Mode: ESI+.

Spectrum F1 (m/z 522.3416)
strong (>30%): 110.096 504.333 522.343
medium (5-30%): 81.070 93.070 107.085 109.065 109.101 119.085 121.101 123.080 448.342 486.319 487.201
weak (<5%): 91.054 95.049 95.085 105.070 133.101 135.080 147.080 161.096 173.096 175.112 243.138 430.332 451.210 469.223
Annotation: Main product ions: 486.319 C29H44NO5+, 448.342 C27H46NO4+, 119.085 C9H11+, 110.096 C7H12N+. Ion C29H48NO7+, likely [M+H]+ of C29H47NO7; structure open. RT = 402 s

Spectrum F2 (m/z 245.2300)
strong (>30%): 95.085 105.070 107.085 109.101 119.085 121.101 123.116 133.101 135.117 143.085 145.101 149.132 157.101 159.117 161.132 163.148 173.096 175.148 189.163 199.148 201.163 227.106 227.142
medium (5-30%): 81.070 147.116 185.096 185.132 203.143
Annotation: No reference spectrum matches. No confident formula. RT = 562 s

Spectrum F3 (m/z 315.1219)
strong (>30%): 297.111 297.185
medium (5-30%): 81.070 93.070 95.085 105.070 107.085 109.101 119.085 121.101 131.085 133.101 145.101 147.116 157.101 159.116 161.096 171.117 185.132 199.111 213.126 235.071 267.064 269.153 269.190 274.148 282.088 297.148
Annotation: Fragments: 297.111 C18H17O4+, 171.117 C13H15+, 131.085 C10H11+, 109.101 C8H13+, 105.070 C8H9+, 95.085 C7H11+. Ion C18H19O5+, likely [M+H]+ of C18H18O5; structure open. RT = 549 s

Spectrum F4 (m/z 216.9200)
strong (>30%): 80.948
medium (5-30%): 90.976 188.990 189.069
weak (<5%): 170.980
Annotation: Reads as inorganic or metal-containing ion. A better scan would help confirm this. RT = 47 s

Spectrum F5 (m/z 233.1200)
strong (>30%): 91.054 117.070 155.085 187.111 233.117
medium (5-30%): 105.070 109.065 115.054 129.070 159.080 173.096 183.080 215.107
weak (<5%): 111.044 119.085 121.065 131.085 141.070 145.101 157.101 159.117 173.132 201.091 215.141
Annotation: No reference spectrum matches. No confident formula. RT = 512 s

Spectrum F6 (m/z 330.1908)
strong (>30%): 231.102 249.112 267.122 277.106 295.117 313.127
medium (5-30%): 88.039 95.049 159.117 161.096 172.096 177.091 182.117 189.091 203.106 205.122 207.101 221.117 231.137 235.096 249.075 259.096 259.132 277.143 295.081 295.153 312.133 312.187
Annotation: Likely calcium adduct ion: CaC11H31N4O3Na+. RT = 225 s

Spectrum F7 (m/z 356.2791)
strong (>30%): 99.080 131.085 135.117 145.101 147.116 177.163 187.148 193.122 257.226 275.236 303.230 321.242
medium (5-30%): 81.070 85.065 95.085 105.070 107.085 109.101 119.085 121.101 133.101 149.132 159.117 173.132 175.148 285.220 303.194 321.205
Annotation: Fragments: 275.236 C19H31O+, 177.163 C13H21+, 147.116 C11H15+. [M+NH4]+ of C20H34O4; probably CC(CCC1(C)C(C)CCC2(CO)C(CO)=CCCC21)CC(=O)O or a near isomer. Likely class: Prenol lipids. RT = 532 s.
Structure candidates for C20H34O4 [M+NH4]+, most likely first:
  CC(CCC1(C)C(C)CCC2(CO)C(CO)=CCCC21)CC(=O)O 0.30
  other 0.70

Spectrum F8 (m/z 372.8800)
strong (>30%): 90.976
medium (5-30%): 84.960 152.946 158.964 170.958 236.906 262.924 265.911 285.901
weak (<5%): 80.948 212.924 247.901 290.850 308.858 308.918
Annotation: Reads as inorganic or metal-containing ion. RT = 787 s

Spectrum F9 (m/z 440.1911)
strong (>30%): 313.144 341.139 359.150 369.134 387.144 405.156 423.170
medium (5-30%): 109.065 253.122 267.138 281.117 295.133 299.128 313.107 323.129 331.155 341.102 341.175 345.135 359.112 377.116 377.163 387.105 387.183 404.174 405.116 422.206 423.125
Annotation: Tentative composition C21H30NO9+. A better scan would help confirm this. RT = 258 s

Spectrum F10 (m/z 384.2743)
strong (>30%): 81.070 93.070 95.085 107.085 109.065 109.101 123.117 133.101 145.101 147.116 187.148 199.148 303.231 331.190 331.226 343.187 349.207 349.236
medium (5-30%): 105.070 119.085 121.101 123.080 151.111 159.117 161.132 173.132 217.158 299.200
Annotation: Fragment formulas: 349.236 C21H33O4+, 331.226 C21H31O3+, 187.148 C14H19+. Ion C21H38NO5+, likely [M+NH4]+ of C21H34O5; structure open. RT = 568 s

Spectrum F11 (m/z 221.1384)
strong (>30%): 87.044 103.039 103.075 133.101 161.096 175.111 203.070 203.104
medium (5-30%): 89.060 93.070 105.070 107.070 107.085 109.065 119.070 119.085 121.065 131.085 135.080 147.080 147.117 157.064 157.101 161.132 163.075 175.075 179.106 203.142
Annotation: Main product ions: 135.080 C9H11O+, 119.085 C9H11+, 105.070 C8H9+, 103.075 C5H11O2+, 103.039 C4H7O3+, 87.044 C4H7O2+. Ion C10H21O5+, likely [M+H]+ of C10H20O5; structure open. RT = 333 s

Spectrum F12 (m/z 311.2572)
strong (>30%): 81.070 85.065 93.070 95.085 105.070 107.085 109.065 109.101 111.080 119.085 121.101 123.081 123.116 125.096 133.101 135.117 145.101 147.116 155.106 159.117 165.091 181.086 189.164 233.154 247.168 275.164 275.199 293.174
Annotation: Fragments: 119.085 C9H11+, 109.101 C8H13+, 107.085 C8H11+, 95.085 C7H11+, 85.065 C5H9O+, 81.070 C6H9+. Tentative composition C19H35O3+. May be an in-source fragment. RT = 469 s

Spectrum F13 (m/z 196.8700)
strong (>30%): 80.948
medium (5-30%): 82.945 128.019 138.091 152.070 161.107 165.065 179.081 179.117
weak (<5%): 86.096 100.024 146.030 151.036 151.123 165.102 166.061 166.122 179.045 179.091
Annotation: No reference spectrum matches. No confident formula. RT = 39 s
